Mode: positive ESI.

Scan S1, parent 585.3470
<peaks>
89.0596 (I=13) C4H9O2+
133.0840 (I=24)
177.1115 (I=10)
188.1031 (I=7)
215.1267 (I=100) C11H19O4+
216.1292 (I=9)
232.1316 (I=10)
259.1495 (I=9)
303.1822 (I=18)
329.2029 (I=7)
347.2067 (I=8) C17H31O7+
567.3361 (I=27) C27H51O12+ (loss of H2O)
568.3354 (I=13)
578.0125 (I=7)
</peaks>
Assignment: Likely formula C27H52O13 ([M+H]+, ion C27H53O13+). This scan alone may not settle the call. Retention time: 235 s.
Ranked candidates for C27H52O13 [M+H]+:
- C#CCOCCOCCOCCOCCOCCOCCOCCOCCOCCOCCOCCOCCO: 35%
- other: 65%

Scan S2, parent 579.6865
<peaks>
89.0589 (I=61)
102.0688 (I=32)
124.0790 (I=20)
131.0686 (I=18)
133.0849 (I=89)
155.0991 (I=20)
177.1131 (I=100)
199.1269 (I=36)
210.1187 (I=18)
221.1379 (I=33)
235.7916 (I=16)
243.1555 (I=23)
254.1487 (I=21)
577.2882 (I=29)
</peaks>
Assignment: Low-mass fragments fit 89.0589 C4H9O2+. Formula: undetermined. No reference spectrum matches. Retention time: 237 s.

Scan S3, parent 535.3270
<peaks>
80.0548 (I=16)
87.0474 (I=22)
89.0599 (I=86)
102.0666 (I=12)
133.0861 (I=100)
146.0935 (I=15)
155.0993 (I=32)
168.1066 (I=19)
177.1120 (I=69)
185.1167 (I=12) C10H17O3+
199.1260 (I=30)
221.1334 (I=16) C17H17+
283.1797 (I=11)
533.2585 (I=53)
</peaks>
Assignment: Ion formula probably C30H47O8+. This scan alone may not settle the call. Retention time: 234 s.

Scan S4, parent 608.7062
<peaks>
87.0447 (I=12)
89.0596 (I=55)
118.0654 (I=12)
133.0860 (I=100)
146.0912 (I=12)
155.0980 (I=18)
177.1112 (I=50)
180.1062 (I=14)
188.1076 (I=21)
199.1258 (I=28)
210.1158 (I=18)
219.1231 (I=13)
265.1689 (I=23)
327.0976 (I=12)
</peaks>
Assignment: Low-mass fragments fit 146.0912 C5H12N3O2+, 133.0860 C6H13O3+, 118.0654 C8H8N+, 89.0596 C4H9O2+, 87.0447 C4H7O2+. Formula: undetermined. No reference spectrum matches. Retention time: 240 s.

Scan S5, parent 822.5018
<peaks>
89.0599 (I=14) C4H9O2+
133.0872 (I=21)
197.1163 (I=7) C11H17O3+
215.1276 (I=99) C11H19O4+
241.1407 (I=9)
303.1592 (I=9) C18H23O4+
303.1854 (I=9)
329.1926 (I=10)
391.1946 (I=7) C18H31O9+
457.9349 (I=7)
587.4882 (I=7) C34H67O7+
761.4586 (I=6)
819.4019 (I=6)
822.5100 (I=100) precursor
</peaks>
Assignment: Ion formula probably C37H76NO18+. This scan alone may not settle the call. Retention time: 245 s.
Ranked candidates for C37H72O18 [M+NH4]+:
- O=C(O)CCCCCCCC(=O)OCCOCCOCCOCCOCCOCCOCCOCCOCCOCCOCCOCCOCCOCCO (in silico): 12%
- other: 88%

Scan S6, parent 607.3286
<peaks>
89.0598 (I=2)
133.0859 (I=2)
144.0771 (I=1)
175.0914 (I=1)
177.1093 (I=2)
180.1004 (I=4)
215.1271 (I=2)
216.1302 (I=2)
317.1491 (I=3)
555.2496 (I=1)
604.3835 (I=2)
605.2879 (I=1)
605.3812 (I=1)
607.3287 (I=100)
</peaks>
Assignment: Ion formula probably C29H51O13+. This scan alone may not settle the call. Retention time: 234 s.

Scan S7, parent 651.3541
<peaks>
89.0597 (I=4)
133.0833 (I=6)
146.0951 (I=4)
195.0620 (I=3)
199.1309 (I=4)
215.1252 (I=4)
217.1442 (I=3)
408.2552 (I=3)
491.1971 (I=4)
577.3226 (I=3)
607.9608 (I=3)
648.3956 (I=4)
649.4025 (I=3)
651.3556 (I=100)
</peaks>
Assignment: Ion formula probably C29H56NaO14+. This ion alone may not settle the call. Retention time: 240 s.

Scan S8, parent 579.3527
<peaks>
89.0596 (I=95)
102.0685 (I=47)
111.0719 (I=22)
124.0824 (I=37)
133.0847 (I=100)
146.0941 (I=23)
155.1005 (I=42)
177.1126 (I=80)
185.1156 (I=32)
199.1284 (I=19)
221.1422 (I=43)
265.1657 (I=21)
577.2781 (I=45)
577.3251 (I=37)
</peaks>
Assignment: Ion formula probably C32H51O9+. Much of the strong signal is not assigned to this ion. Retention time: 238 s.

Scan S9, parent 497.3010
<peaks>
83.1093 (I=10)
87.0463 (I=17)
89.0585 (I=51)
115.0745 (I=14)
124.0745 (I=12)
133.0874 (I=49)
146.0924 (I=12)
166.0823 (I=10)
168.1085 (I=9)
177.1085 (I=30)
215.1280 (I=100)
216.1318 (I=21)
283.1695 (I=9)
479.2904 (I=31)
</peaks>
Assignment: Mass differences fit H2O to 479.2904. Low-mass fragments fit 89.0585 C4H9O2+. Formula: undetermined. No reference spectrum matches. Retention time: 231 s.

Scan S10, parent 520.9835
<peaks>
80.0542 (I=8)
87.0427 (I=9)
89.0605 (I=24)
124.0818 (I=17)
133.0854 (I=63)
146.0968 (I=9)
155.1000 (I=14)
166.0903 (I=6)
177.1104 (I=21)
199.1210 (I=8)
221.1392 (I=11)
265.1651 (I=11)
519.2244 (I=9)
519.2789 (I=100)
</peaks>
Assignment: Low-mass fragments fit 146.0968 C10H12N+, 89.0605 C4H9O2+. Formula: undetermined. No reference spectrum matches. Retention time: 232 s.

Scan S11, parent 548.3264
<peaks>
87.0437 (I=16) C4H7O2+
89.0594 (I=86) C4H9O2+
102.0692 (I=16)
124.0802 (I=17)
133.0856 (I=100) C6H13O3+
155.0986 (I=15)
168.1065 (I=16)
175.0932 (I=16)
177.1115 (I=58)
199.1232 (I=13)
221.1312 (I=18) C17H17+
232.1273 (I=16)
243.1551 (I=16)
265.1674 (I=15) C15H23NO3+•
</peaks>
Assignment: [M+NH4]+ of C23H46O13; best candidate, uncertain: O=C(O)CCOCCOCCOCCOCCOCCOCCOCCOCCOCCOCCO. This scan alone may not settle the call. Retention time: 234 s.
Ranked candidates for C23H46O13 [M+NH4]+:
- O=C(O)CCOCCOCCOCCOCCOCCOCCOCCOCCOCCOCCO: 62%
- other: 38%

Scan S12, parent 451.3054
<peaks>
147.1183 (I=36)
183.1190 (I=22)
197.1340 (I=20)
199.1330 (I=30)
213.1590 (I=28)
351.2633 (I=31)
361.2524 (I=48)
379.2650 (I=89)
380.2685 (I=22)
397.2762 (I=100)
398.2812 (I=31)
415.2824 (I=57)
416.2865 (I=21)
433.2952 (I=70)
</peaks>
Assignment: Composition C26H43O6+; not identified further. Retention time: 243 s.

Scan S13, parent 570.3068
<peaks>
87.0448 (I=6) C4H7O2+
178.1246 (I=6) C8H20NOS+
255.2102 (I=10) C19H27+
256.2131 (I=10)
365.2781 (I=6)
394.3098 (I=7) C27H40NO+
395.3219 (I=6)
412.3212 (I=25)
413.3268 (I=13) C24H45O5+
461.1519 (I=6)
472.3365 (I=10)
509.2038 (I=6)
510.2825 (I=9)
570.3061 (I=100) precursor
</peaks>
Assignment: Likely formula C29H47NO8S ([M+H]+, ion C29H48NO8S+). This scan alone may not settle the call. Retention time: 241 s.

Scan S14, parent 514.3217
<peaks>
89.0594 (I=47) C4H9O2+
102.0668 (I=14)
124.0803 (I=9)
133.0851 (I=51) C6H13O3+
134.0925 (I=10)
177.1118 (I=25)
215.1275 (I=100) C11H19O4+
216.1341 (I=15)
221.1389 (I=12) C10H21O5+
243.1498 (I=10)
259.1532 (I=13) C13H23O5+
479.2884 (I=20)
497.2944 (I=25) C23H45O11+ (loss of NH3)
514.3195 (I=33) precursor
</peaks>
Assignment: Likely formula C23H44O11 ([M+NH4]+, ion C23H48NO11+). Retention time: 231 s.
Ranked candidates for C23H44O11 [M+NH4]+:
- O=C(O)CCCCCCCC(=O)OCCOCCOCCOCCOCCOCCOCCO (in silico): 18%
- other: 82%

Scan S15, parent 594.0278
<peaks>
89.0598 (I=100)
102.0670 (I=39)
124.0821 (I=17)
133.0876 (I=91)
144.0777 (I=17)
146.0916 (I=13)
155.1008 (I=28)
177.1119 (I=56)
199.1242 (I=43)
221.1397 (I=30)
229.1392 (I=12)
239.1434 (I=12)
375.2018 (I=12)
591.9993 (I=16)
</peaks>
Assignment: Low-mass fragments fit 146.0916 C5H12N3O2+, 89.0598 C4H9O2+. Formula: undetermined. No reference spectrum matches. Retention time: 238 s.

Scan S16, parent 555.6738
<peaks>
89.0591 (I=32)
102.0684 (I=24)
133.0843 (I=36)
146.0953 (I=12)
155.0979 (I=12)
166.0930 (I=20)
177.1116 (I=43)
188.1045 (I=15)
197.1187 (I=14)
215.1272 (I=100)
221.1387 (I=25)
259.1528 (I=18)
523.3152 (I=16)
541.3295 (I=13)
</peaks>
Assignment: Low-mass fragments fit 146.0953 C10H12N+, 89.0591 C4H9O2+. Formula: undetermined. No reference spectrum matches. Retention time: 235 s.

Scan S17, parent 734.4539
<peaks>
87.0443 (I=5) C4H7O2+
89.0575 (I=6)
133.0866 (I=13) C6H13O3+
199.1297 (I=4)
215.1269 (I=100) C11H19O4+
216.1303 (I=12)
241.1393 (I=5)
259.1535 (I=17) C13H23O5+
270.1855 (I=4)
303.1838 (I=16) C18H25NO3+•
347.2008 (I=8) C24H27O2+
699.4196 (I=8)
717.4286 (I=13) C33H65O16+ (loss of NH3)
734.4564 (I=98) precursor
</peaks>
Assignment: Likely formula C33H64O16 ([M+NH4]+, ion C33H68NO16+). Retention time: 242 s.
Ranked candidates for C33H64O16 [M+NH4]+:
- O=C(O)CCCCCCCC(=O)OCCOCCOCCOCCOCCOCCOCCOCCOCCOCCOCCOCCO (in silico): 19%
- other: 81%

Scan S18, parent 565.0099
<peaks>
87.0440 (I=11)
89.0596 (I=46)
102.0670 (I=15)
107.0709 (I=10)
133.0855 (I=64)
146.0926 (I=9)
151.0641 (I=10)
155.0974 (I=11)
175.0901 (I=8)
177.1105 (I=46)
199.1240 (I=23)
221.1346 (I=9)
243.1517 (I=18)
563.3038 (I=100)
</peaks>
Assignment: Low-mass fragments fit 107.0709 C4H11O3+, 89.0596 C4H9O2+, 87.0440 C4H7O2+. Formula: undetermined. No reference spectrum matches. Retention time: 236 s.

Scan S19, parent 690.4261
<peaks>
87.0440 (I=7) C4H7O2+
89.0587 (I=9) C4H9O2+
133.0861 (I=9) C6H13O3+
165.0223 (I=4)
197.1174 (I=5) C11H17O3+
215.1271 (I=100) C11H19O4+
216.1283 (I=8)
259.1581 (I=7)
303.1788 (I=10) C15H27O6+
304.1903 (I=8) C18H26NO3+
655.3922 (I=10) C31H59O14+ (loss of H2O + NH3)
673.3983 (I=11) C31H61O15+ (loss of NH3)
687.4217 (I=4)
690.4294 (I=81) precursor
</peaks>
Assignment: Likely formula C31H60O15 ([M+NH4]+, ion C31H64NO15+). Retention time: 242 s.
Ranked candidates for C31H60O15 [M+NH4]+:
- O=C(O)CCCCCCCC(=O)OCCOCCOCCOCCOCCOCCOCCOCCOCCOCCOCCO (in silico): 19%
- other: 81%

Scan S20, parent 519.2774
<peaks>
89.0599 (I=16) C4H9O2+
102.0673 (I=3)
133.0856 (I=15) C6H13O3+
134.0880 (I=3)
144.0748 (I=5)
155.0991 (I=5)
177.1116 (I=13)
188.1010 (I=3)
199.1247 (I=5)
210.1174 (I=4)
221.1379 (I=7) C10H21O5+
232.1288 (I=3)
265.1697 (I=2)
519.2795 (I=100) precursor
</peaks>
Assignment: Ion formula probably C25H43O11+. This scan alone may not settle the call. Retention time: 231 s.
Ranked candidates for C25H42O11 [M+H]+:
- O=Cc1ccc(OCCOCCOCCOCCOCCOCCOCCOCCOCCO)cc1: 15%
- other: 85%

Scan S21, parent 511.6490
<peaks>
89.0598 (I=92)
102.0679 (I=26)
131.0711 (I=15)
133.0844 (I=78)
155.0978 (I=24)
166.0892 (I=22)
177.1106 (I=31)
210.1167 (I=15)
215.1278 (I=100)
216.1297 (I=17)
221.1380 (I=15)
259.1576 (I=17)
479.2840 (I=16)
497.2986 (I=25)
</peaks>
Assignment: Low-mass fragments fit 89.0598 C4H9O2+. Formula: undetermined. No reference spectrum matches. Retention time: 231 s.

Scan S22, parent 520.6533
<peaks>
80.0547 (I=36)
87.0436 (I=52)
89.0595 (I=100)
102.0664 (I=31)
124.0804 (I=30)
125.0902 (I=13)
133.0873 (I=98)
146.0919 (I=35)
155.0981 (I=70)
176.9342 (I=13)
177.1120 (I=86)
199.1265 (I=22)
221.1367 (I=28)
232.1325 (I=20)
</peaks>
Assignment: Low-mass fragments fit 89.0595 C4H9O2+, 87.0436 C4H7O2+. Formula: undetermined. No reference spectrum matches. Retention time: 233 s.

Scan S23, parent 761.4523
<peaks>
133.0882 (I=11)
171.1063 (I=8)
177.1112 (I=10)
215.1275 (I=100) C11H19O4+
241.1406 (I=10)
259.1488 (I=23) C20H19+
303.1761 (I=9)
347.2047 (I=14) C17H31O7+
437.1470 (I=8) C14H29O15+
466.1575 (I=8)
699.4304 (I=11)
743.4489 (I=14)
744.4404 (I=10)
761.4598 (I=20) precursor
</peaks>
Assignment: Likely formula C35H68O17 ([M+H]+, ion C35H69O17+). This scan alone may not settle the call. Retention time: 245 s.
Ranked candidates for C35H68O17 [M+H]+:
- O=C(O)CCCCCCCC(=O)OCCOCCOCCOCCOCCOCCOCCOCCOCCOCCOCCOCCOCCO (in silico): 15%
- other: 85%

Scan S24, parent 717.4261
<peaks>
89.0588 (I=13) C4H9O2+
125.0912 (I=5)
133.0844 (I=22)
177.1136 (I=11)
215.1278 (I=100) C11H19O4+
216.1302 (I=6)
221.1453 (I=6)
259.1555 (I=19)
303.1823 (I=20)
347.2053 (I=11) C17H31O7+
391.2334 (I=6) C19H35O8+
699.4145 (I=16) C33H63O15+ (loss of H2O)
700.4180 (I=11)
717.4264 (I=28) precursor
</peaks>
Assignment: Likely formula C33H64O16 ([M+H]+, ion C33H65O16+). This scan alone may not settle the call. Retention time: 242 s.
Ranked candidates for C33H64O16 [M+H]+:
- O=C(O)CCCCCCCC(=O)OCCOCCOCCOCCOCCOCCOCCOCCOCCOCCOCCOCCO (in silico): 7%
- O=C(CCCCCCCC(=O)OCCOCCOCCOCCOCCOCCO)OCCOCCOCCOCCOCCOCCO (in silico): 3%
- other: 90%

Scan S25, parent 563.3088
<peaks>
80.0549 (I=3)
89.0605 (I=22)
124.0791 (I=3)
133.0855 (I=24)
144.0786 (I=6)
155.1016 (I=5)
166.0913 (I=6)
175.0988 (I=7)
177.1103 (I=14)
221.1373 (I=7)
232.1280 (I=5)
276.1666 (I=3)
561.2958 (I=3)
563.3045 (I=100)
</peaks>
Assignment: Ion formula probably C27H47O12+. This scan alone may not settle the call. Retention time: 235 s.

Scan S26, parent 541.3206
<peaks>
89.0595 (I=22) C4H9O2+
125.0941 (I=12)
133.0853 (I=24) C6H13O3+
144.0780 (I=18)
166.0882 (I=11)
177.1141 (I=19)
188.1021 (I=19)
197.1190 (I=9)
215.1279 (I=100) C11H19O4+
216.1338 (I=21)
259.1550 (I=11) C13H23O5+
303.1808 (I=9) C15H27O6+
523.3032 (I=16)
541.3149 (I=15) precursor
</peaks>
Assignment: Likely formula C25H48O12 ([M+H]+, ion C25H49O12+). This scan alone may not settle the call. Retention time: 232 s.
Ranked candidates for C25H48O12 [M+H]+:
- O=C(O)CCCCCCCC(=O)OCCOCCOCCOCCOCCOCCOCCOCCO (in silico): 15%
- other: 85%

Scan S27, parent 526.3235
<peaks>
80.0543 (I=12)
89.0595 (I=68) C4H9O2+
124.0802 (I=15)
133.0861 (I=100) C6H13O3+
134.0898 (I=15)
144.0766 (I=13)
155.0998 (I=25)
166.0907 (I=24)
177.1122 (I=52)
210.1151 (I=16)
215.1285 (I=27) C11H19O4+
221.1387 (I=17) C10H21O5+
232.1283 (I=29)
243.1566 (I=19)
</peaks>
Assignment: Ion formula probably C24H48NO11+. This scan alone may not settle the call. Retention time: 232 s.

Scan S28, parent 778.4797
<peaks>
133.0855 (I=15) C6H13O3+
177.1094 (I=7)
215.1288 (I=69) C14H17NO+•
216.1306 (I=14)
241.1425 (I=7) C13H21O4+
259.1522 (I=17) C13H23O5+
303.1760 (I=7)
347.2040 (I=5) C17H31O7+
701.8007 (I=6)
712.4446 (I=5) C34H66NO14+ (loss of CH6O3)
743.4485 (I=8)
744.4389 (I=7) C34H66NO16+ (loss of CH6O)
762.4483 (I=5) C34H68NO17+ (loss of CH4)
778.4794 (I=100) precursor
</peaks>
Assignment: Composition C35H72NO17+; not identified further. This scan alone may not settle the call. Retention time: 245 s.

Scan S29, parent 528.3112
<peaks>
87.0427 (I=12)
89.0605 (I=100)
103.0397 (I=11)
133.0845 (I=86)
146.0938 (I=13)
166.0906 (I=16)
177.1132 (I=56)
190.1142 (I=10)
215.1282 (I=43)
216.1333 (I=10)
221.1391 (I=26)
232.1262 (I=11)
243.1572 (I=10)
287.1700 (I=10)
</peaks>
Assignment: Low-mass fragments fit 103.0397 C4H7O3+, 89.0605 C4H9O2+. Formula: undetermined. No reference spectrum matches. Retention time: 232 s.

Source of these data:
Source: Homo sapiens
Acquired on: maXis
Preparation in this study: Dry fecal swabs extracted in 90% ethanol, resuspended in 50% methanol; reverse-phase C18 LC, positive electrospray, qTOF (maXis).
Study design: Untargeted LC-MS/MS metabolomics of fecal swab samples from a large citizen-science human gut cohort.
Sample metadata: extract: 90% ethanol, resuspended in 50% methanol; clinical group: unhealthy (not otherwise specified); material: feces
Project: AmericanGut3K dataset
MassIVE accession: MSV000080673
